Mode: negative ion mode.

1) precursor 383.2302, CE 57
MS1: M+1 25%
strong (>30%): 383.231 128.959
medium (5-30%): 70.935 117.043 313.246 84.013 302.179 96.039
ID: Ion formula C18H31N4O5-; adduct and structure open. A better scan would help confirm this. Much of the strong signal is not assigned to this ion. RT 141 s.

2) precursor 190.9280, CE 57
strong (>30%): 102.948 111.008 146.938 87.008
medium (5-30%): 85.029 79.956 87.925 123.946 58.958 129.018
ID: Likely inorganic or metal-containing ion. RT 127 s.

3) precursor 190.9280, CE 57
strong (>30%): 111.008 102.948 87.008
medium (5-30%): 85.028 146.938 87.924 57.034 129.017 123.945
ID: Likely inorganic or metal-containing ion. The spectrum may be mixed. RT 131 s.

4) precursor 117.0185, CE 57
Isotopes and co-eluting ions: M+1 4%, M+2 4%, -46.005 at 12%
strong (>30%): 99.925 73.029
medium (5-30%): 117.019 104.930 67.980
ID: Tentative composition C4H5O4-. RT 112 s.

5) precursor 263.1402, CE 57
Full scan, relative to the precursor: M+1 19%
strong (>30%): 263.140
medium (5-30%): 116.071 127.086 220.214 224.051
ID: [M-H]- of C14H20N2O3; probably Phenylalanylvaline, CC(C)C(NC(=O)C(N)Cc1ccccc1)C(=O)O or a near isomer. Class: Carboxylic acids and derivatives. A better scan would help confirm this. RT 123 s.
Assigned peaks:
- 116.071: C5H10NO2-
- 127.086: C6H11N2O-
- 263.140: precursor
Structure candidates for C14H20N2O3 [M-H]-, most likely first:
- Phenylalanylvaline, CC(C)C(NC(=O)C(N)Cc1ccccc1)C(=O)O: 72%
- something else: 28%

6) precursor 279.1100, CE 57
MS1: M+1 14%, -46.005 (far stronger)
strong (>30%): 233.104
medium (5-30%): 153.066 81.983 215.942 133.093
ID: Tentative composition C12H15N4O4-. RT 126 s.
Assigned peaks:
- 153.066: C7H9N2O2-
- 233.104: C11H13N4O2-

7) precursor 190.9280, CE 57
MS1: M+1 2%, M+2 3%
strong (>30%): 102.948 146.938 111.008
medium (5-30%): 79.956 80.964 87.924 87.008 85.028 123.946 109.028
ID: Likely inorganic or metal-containing ion. RT 111 s.

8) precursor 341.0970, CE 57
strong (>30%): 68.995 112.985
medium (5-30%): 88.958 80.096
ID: [M+CF3COO]- of C10H16N2O4; a weak lead is Pyroglutamylvaline, CC(C)C(NC(=O)C1CCC(=O)N1)C(=O)O or something close to it. Class: Carboxylic acids and derivatives. This ion alone may not settle the call. RT 112 s.
Assigned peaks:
- 68.995: CF3-
- 112.985: C2F3O2-

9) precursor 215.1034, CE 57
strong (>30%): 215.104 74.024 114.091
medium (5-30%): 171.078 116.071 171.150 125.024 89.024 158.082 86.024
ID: Ion C9H15N2O4-, likely [M-H]- of C9H16N2O4; structure open. Class: Carboxylic acids and derivatives. The spectrum may be mixed. RT 144 s.
Assigned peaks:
- 74.024: C2H4NO2-
- 86.024: C3H4NO2-
- 89.024: C3H5O3-
- 114.091: C6H12NO-
- 116.071: C5H10NO2-
- 125.024: C6H5O3-
- 158.082: C7H12NO3-
- 171.078: C7H11N2O3-
- 215.104: precursor

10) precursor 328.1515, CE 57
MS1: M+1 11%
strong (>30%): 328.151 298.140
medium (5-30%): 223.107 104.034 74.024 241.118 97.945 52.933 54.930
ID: Tentative composition C14H22N3O6-. A better scan would help confirm this. RT 141 s.
Assigned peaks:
- 74.024: C2H4NO2-
- 104.034: C3H6NO3-
- 223.107: C11H15N2O3-
- 241.118: C11H17N2O4-
- 298.140: C13H20N3O5-
- 328.151: precursor

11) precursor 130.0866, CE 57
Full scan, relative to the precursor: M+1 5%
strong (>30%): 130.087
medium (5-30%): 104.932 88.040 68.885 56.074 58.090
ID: Tentative composition C6H12NO2-. A better scan would help confirm this. RT 110 s.

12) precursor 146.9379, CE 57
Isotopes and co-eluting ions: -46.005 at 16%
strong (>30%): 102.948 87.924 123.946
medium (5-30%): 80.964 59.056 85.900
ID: Likely iron adduct ion: FeC2H3O4-. RT 125 s.

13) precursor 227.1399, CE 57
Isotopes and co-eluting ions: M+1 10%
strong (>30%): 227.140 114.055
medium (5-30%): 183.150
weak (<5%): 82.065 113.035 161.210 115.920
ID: [M-H]- of C11H20N2O3; probably Leucylproline, CC(C)CC(N)C(=O)N1CCCC1C(=O)O or a near isomer. Class: Carboxylic acids and derivatives. RT 144 s.
Assigned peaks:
- 82.065: C5H8N-
- 113.035: C4H5N2O2-
- 114.055: C5H8NO2-
- 183.150: C10H19N2O-
- 227.140: precursor
Structure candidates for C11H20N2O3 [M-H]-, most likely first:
- Leucylproline, CC(C)CC(N)C(=O)N1CCCC1C(=O)O: 73%
- H-Ile-Pro-OH, CCC(C)C(N)C(=O)N1CCCC1C(=O)O: 8%
- something else: 19%

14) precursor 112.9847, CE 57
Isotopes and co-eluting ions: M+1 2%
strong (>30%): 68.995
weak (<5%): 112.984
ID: [M-H]- of C2HF3O2, probably Trifluoroacetic acid, O=C(O)C(F)(F)F. Class: Carboxylic acids and derivatives. A better scan would help confirm this. RT 111 s.
Assigned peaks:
- 68.995: CF3-
- 112.984: precursor
Structure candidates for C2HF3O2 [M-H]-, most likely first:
- Trifluoroacetic acid, O=C(O)C(F)(F)F: 77%
- something else: 23%

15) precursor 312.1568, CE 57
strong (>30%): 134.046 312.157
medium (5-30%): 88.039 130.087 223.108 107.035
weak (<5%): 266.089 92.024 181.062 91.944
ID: Ion C14H22N3O5-, likely [M-H]- of C14H23N3O5; structure open. A better scan would help confirm this. The spectrum may be mixed. RT 111 s.
Assigned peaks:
- 88.039: C3H6NO2-
- 107.035: C3H7O4-
- 130.087: C6H12NO2-
- 223.108: C11H15N2O3-
- 312.157: precursor
Structure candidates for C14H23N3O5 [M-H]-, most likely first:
- CCC(C)C(NC(=O)C1CCC(=O)N1)C(=O)NC(C)C(=O)O (in silico): 9%
- CC(C)CC(NC(=O)C1CCC(=O)N1)C(=O)NC(C)C(=O)O (in silico): 4%
- something else: 87%

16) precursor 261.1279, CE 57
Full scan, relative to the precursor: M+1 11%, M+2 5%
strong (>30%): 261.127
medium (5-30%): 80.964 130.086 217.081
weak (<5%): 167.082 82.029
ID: Tentative composition C11H21N2O3S-. RT 126 s.
Assigned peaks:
- 80.964: HO3S-
- 82.029: C4H4NO-
- 130.086: C6H12NO2-
- 167.082: C8H11N2O2-
- 261.127: precursor
Structure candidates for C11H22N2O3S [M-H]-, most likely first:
- methionylisoleucine, CCC(C)C(NC(=O)C(N)CCSC)C(=O)O: 15%
- Met-Leu, CSCCC(N)C(=O)NC(CC(C)C)C(=O)O: 7%
- something else: 78%

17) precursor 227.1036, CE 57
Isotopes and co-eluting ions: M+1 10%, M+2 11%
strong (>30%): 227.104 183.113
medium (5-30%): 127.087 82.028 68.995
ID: [M-H]- of C10H16N2O4; probably Pyroglutamylvaline, CC(C)C(NC(=O)C1CCC(=O)N1)C(=O)O or a near isomer. Class: Carboxylic acids and derivatives. RT 128 s.
Assigned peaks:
- 82.028: C4H4NO-
- 127.087: C6H11N2O-
- 183.113: C9H15N2O2-
- 227.104: precursor
Structure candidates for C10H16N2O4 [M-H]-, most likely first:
- Pyroglutamylvaline, CC(C)C(NC(=O)C1CCC(=O)N1)C(=O)O: 83%
- 2-[(5-oxopyrrolidine-2-carbonyl)amino]pentanoic acid, CCCC(NC(=O)C1CCC(=O)N1)C(=O)O: 4%
- something else: 13%

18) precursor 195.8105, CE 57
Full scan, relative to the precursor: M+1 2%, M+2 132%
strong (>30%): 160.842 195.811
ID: Likely inorganic or metal-containing ion. A better scan would help confirm this. RT 136 s.

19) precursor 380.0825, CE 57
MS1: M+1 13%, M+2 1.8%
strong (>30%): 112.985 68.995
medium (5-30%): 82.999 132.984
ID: [M+CF3COO]- of C10H13N5O4, probably Adenosine, Nc1ncnc2c1ncn2C1OC(CO)C(O)C1O. This ion alone may not settle the call. RT 108 s.
Assigned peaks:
- 68.995: CF3-
- 82.999: H3O5-
- 112.985: C2F3O2-

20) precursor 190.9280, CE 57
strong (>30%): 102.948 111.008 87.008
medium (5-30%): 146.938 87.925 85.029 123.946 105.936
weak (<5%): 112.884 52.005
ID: Likely inorganic or metal-containing ion. The spectrum may be mixed. RT 122 s.

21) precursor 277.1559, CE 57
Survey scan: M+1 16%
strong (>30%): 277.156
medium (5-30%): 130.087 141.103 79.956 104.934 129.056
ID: [M-H]- of C15H22N2O3; probably Phenylalanylisoleucine, CCC(C)C(NC(=O)C(N)Cc1ccccc1)C(=O)O or a near isomer. Class: Carboxylic acids and derivatives. RT 114 s.
Assigned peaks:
- 129.056: C6H9O3-
- 130.087: C6H12NO2-
- 141.103: C7H13N2O-
- 277.156: precursor
Structure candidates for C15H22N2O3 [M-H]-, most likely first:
- Phenylalanylisoleucine, CCC(C)C(NC(=O)C(N)Cc1ccccc1)C(=O)O: 42%
- H-Phe-Leu-OH, CC(C)CC(NC(=O)C(N)Cc1ccccc1)C(=O)O: 18%
- something else: 40%

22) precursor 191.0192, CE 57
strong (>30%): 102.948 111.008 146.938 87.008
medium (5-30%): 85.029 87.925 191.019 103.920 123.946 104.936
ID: Ion formula C6H7O7-; adduct and structure open. Much of the strong signal is not assigned to this ion. The spectrum may be mixed. RT 117 s.

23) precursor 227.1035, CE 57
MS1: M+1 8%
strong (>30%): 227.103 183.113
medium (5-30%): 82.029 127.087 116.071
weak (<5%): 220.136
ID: [M-H]- of C10H16N2O4; probably Pyroglutamylvaline, CC(C)C(NC(=O)C1CCC(=O)N1)C(=O)O or a near isomer. Class: Carboxylic acids and derivatives. RT 110 s.
Assigned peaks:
- 82.029: C4H4NO-
- 116.071: C5H10NO2-
- 127.087: C6H11N2O-
- 183.113: C9H15N2O2-
- 227.103: precursor
Structure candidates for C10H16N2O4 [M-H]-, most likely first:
- Pyroglutamylvaline, CC(C)C(NC(=O)C1CCC(=O)N1)C(=O)O: 85%
- 2-[(5-oxopyrrolidine-2-carbonyl)amino]pentanoic acid, CCCC(NC(=O)C1CCC(=O)N1)C(=O)O: 4%
- something else: 11%

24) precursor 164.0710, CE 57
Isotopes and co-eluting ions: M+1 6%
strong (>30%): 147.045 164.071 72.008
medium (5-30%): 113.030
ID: Ion C9H10NO2-, likely [M-H]- of C9H11NO2; structure open. RT 118 s.
Assigned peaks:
- 72.008: C2H2NO2-
- 147.045: C9H7O2-
- 164.071: precursor
Structure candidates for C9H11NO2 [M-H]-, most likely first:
- Phenylalanine, NC(Cc1ccccc1)C(=O)O: 30%
- something else: 70%

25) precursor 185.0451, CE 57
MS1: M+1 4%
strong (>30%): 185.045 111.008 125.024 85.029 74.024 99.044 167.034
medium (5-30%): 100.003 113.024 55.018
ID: Tentative composition C8H9O5-. This spectrum alone may not be enough to confirm it. RT 119 s.
Assigned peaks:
- 55.018: C3H3O-
- 85.029: C4H5O2-
- 99.044: C5H7O2-
- 111.008: C5H3O3-
- 113.024: C5H5O3-
- 125.024: C6H5O3-
- 167.034: C8H7O4-
- 185.045: precursor

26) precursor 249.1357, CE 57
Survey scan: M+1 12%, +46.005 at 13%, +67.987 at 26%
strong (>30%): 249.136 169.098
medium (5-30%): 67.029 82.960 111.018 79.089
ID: [M-H]- of C12H18N4O2; a weak lead is Cyclo(histidyl-leucyl), CC(C)CC1NC(=O)C(Cc2cnc[nH]2)NC1=O or something close to it. Class: Carboxylic acids and derivatives. RT 124 s.
Assigned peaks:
- 67.029: C3H3N2-
- 111.018: C4H3N2O2-
- 169.098: C8H13N2O2-
- 249.136: precursor
Structure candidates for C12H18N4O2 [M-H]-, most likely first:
- Cyclo(histidyl-leucyl), CC(C)CC1NC(=O)C(Cc2cnc[nH]2)NC1=O: 64%
- something else: 36%

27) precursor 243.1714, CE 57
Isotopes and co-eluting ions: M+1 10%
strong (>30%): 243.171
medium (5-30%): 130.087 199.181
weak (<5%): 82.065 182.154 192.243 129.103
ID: Ion C12H23N2O3-, likely [M-H]- of C12H24N2O3; structure open. Class: Carboxylic acids and derivatives. RT 119 s.
Assigned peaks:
- 82.065: C5H8N-
- 129.103: C6H13N2O-
- 130.087: C6H12NO2-
- 182.154: C11H20NO-
- 199.181: C11H23N2O-
- 243.171: precursor
Structure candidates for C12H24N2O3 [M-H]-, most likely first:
- Leucylleucine, CC(C)CC(N)C(=O)NC(CC(C)C)C(=O)O: 30%
- H-Leu-Ile-OH, CCC(C)C(NC(=O)C(N)CC(C)C)C(=O)O: 13%
- H-Ile-Leu-OH, CCC(C)C(N)C(=O)NC(CC(C)C)C(=O)O: 5%
- Isoleucylisoleucine, CCC(C)C(N)C(=O)NC(C(=O)O)C(C)CC: 4%
- something else: 48%

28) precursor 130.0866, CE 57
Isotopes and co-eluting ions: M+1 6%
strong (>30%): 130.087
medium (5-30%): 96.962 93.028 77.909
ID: Tentative composition C6H12NO2-. RT 128 s.

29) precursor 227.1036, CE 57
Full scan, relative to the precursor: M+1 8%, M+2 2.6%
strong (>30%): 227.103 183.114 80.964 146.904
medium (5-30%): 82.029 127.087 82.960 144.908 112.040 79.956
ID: [M-H]- of C10H16N2O4; a weak lead is Pyroglutamylvaline, CC(C)C(NC(=O)C1CCC(=O)N1)C(=O)O or something close to it. RT 123 s.

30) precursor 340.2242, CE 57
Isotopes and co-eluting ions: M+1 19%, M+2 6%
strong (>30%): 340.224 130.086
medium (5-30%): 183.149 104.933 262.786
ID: Tentative composition C17H30N3O4-. RT 121 s.
Assigned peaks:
- 130.086: C6H12NO2-
- 183.149: C10H19N2O-
- 340.224: precursor
Structure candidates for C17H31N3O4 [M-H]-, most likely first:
- diprotin A, CCC(C)C(N)C(=O)N1CCCC1C(=O)NC(C(=O)O)C(C)CC: 30%
- something else: 70%

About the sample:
Acquired on: Thermo Q Exactive HF hybrid Orbitrap
Sample metadata: treatment: Naphazolinehydrochloride; run type: medium control; material: bacterial growth medium; dose: 20 µM; medium: Brain Heart Infusion
Title: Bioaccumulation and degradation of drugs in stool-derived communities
